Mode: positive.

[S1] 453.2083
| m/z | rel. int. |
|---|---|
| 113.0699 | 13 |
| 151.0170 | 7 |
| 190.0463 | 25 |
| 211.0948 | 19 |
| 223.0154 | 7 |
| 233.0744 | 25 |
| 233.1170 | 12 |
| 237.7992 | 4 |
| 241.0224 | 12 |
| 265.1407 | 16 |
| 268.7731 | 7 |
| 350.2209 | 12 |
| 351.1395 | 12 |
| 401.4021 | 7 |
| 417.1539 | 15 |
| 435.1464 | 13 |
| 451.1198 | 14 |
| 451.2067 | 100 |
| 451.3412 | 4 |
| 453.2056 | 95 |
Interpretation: Ion formula probably C18H38KO10+. Another ion of the same compound would help confirm this. It comes off at 154 s.

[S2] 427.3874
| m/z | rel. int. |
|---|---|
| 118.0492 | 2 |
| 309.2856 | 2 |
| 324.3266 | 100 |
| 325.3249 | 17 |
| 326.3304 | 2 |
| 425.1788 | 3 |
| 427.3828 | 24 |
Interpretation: Tentatively carboxymethyl-dimethyl-[3-(octadecanoylamino)propyl]azanium, CCCCCCCCCCCCCCCCCC(=O)NCCC[N+](C)(C)CC(=O)[O-] or a related isomer (C25H50N2O3, [M+H]+). Confidence 0.67. It comes off at 385 s.
Annotated peaks: 325.3249 = C20H41N2O+ loss of C5H10O2; 324.3266 = C21H42NO+ loss of C4H9NO2
Candidates for C25H50N2O3 [M+H]+, with the chance of each: carboxymethyl-dimethyl-[3-(octadecanoylamino)propyl]azanium, CCCCCCCCCCCCCCCCCC(=O)NCCC[N+](C)(C)CC(=O)[O-] 0.67; CC(C)CCCCCCCCCCCCCCC(=O)NCCC[N+](C)(C)CC(=O)[O-] 0.06; not listed 0.27

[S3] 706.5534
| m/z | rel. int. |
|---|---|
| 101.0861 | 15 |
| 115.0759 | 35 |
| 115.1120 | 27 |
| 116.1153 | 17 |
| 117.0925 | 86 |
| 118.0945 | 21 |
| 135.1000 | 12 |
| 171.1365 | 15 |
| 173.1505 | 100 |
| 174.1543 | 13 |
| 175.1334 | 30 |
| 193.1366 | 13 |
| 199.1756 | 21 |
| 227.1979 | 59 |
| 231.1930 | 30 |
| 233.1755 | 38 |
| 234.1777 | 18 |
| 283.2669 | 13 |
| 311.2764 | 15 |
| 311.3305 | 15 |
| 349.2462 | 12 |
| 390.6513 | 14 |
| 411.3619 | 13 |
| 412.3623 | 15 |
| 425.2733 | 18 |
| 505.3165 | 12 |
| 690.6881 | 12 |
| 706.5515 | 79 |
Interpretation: By mass alone: 135.1000 C6H15O3+, 117.0925 C6H13O2+. It comes off at 573 s.

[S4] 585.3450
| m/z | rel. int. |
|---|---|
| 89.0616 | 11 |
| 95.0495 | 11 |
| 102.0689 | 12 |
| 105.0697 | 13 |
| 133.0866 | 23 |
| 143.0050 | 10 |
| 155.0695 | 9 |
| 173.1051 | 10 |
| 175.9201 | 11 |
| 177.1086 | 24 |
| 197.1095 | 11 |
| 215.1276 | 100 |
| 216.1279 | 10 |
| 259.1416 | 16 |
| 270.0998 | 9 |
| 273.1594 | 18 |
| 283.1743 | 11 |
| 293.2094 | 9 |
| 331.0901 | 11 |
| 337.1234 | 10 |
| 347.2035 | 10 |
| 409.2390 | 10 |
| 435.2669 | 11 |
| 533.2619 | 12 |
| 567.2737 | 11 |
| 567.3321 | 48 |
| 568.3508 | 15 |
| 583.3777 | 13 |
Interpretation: Ion formula probably C27H53O13+. Another ion of the same compound would help confirm this. Confidence 0.74. It comes off at 233 s.
Annotated peaks: 567.3321 = C27H51O12+ loss of H2O; 409.2390 = C19H37O9+ loss of C8H16O4; 347.2035 = C17H31O7+; 331.0901 = C10H19O12+; 293.2094 = C18H29O3+; 283.1743 = C12H27O7+; 215.1276 = C11H19O4+; 155.0695 = C8H11O3+; 133.0866 = C6H13O3+; 105.0697 = C8H9+; 95.0495 = C6H7O+; 89.0616 = C4H9O2+

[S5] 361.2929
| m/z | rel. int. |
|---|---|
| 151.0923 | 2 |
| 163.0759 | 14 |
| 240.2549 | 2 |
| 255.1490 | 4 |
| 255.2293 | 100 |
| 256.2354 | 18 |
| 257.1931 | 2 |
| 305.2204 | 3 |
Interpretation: Formula candidates: C20H41O5+ 0.18. It comes off at 422 s.

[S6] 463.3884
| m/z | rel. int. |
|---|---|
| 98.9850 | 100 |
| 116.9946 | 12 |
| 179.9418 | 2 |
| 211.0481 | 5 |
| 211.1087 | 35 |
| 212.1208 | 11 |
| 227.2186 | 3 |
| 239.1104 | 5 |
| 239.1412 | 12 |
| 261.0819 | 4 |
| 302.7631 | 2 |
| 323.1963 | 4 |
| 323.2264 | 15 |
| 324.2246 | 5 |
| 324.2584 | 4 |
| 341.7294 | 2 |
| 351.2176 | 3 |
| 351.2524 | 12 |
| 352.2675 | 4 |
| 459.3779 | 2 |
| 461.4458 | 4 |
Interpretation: Formula candidates: C26H56O4P+ 0.08. It comes off at 578 s.

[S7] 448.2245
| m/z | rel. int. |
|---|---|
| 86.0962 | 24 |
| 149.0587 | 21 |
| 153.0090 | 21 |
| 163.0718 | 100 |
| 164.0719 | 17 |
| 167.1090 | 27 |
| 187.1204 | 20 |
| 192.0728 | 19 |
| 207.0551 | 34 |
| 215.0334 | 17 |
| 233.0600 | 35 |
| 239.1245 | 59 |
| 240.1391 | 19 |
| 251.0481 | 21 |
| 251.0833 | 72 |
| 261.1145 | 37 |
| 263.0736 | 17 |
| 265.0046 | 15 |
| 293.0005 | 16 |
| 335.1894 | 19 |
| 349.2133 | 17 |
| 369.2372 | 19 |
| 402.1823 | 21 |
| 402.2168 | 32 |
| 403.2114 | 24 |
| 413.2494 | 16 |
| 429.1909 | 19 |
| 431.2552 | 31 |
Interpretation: Mass differences fit C2H6O to 402.1823. By mass alone: 86.0962 C5H12N+. Commonly read as 86.0962 (leucine or isoleucine immonium), though other structures fit. It comes off at 242 s.

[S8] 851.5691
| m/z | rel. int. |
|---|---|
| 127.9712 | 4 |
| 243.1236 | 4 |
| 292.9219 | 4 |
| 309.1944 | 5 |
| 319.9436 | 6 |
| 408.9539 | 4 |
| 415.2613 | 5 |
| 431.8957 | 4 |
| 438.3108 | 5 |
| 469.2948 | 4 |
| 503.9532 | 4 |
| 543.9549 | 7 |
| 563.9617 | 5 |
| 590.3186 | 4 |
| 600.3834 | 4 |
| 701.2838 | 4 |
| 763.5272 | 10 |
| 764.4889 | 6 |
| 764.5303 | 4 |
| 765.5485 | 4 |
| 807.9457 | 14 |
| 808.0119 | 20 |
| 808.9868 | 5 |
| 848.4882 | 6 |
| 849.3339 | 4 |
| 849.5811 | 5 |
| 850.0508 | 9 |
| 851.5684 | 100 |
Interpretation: Ion formula probably C42H84NaO15+. Another ion of the same compound would help confirm this. It comes off at 449 s.

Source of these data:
Organism: Homo sapiens
Acquired on: maXis
Treatment: decomposition of donor body outdoors
Clinical group: deceased
Method: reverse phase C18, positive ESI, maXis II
Extract: 80% methanol
Material: skin swab
Dataset: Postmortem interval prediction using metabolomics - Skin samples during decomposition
